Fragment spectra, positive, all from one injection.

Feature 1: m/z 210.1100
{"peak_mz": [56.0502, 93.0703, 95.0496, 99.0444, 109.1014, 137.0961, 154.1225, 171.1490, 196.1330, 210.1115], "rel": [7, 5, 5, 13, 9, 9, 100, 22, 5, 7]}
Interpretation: Fragments with one fitting formula: 109.1014 C8H13+, 99.0444 C5H7O2+. Retention time: 100 s.

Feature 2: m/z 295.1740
{"peak_mz": [57.0706, 74.0970, 89.0602, 193.1311, 194.1331, 235.1416, 236.1368, 237.1405, 283.0310, 295.1740], "rel": [4, 55, 3, 19, 2, 20, 100, 13, 2, 41], "label": ["C4H9+", "C4H12N+", "", "", "", "C11H20N2NaO2+ loss of CH4N2O", "C10H19N3NaO2+ loss of C2H5NO", "", "", "precursor"]}
Interpretation: Tentative composition C12H24N4NaO3+. (p = 0.70). Retention time: 101 s.

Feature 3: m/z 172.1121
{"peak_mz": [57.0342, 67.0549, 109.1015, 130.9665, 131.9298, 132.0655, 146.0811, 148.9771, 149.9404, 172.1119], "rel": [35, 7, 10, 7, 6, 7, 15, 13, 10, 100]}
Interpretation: Tentative composition C12H14N+. This spectrum alone may not be enough to confirm it. Retention time: 107 s.

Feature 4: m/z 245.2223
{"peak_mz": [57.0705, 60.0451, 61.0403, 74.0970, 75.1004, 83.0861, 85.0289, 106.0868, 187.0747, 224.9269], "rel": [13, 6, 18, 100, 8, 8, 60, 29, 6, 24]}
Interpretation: Fragments with one fitting formula: 106.0868 C4H12NO2+, 83.0861 C6H11+, 74.0970 C4H12N+, 57.0705 C4H9+. Formula candidates: C13H29N2O2+, score 0.48. Retention time: 106 s.

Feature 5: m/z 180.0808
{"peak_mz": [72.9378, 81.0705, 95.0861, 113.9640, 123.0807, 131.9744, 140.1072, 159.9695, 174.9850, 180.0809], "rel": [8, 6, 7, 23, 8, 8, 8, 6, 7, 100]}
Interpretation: Unknown. Retention time: 112 s.

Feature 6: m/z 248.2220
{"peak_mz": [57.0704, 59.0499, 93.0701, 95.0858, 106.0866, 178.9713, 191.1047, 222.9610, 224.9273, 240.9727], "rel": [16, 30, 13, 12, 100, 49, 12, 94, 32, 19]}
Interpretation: Fragments with one fitting formula: 106.0866 C4H12NO2+, 57.0704 C4H9+. Retention time: 111 s.

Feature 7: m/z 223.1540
{"peak_mz": [73.0654, 81.0704, 89.0602, 117.0913, 123.0809, 133.0860, 164.1072, 165.0906, 166.1227, 178.9713], "rel": [100, 6, 93, 52, 8, 13, 6, 8, 11, 52], "label": ["C4H9O+", "C6H9+", "C4H9O2+", "C6H13O2+", "C8H11O+", "C6H13O3+ loss of C4H10O2", "", "", "", ""]}
Interpretation: Tentatively 3,6,9,12-Tetraoxatetradecan-1-ol, CCOCCOCCOCCOCCO (C10H22O5, [M+H]+). Class: Organooxygen compounds. (p = 0.68). Retention time: 102 s.
Ranked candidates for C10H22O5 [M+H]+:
  3,6,9,12-Tetraoxatetradecan-1-ol, CCOCCOCCOCCOCCO: 68%
  not listed: 32%

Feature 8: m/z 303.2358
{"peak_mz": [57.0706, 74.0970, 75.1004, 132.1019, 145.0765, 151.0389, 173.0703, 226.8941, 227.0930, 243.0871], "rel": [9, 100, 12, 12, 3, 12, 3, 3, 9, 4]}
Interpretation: Composition C16H32NO4+; not identified further. What was isolated is the M+1 isotope of that ion. (p = 0.95). Retention time: 109 s.

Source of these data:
Source given for the study: environmental samples
Mass spectrometer: Q Exactive HF
Study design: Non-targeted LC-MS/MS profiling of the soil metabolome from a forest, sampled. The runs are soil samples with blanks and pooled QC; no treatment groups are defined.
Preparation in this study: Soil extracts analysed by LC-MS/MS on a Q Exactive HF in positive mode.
Material: forest soil
Setting: forest
Method: positive mode LC-MS/MS, Q Exactive HF
Data set: Tuebingen Forest Soil Meta-Metabolome
Tags: Soil, Meta-Metabolome
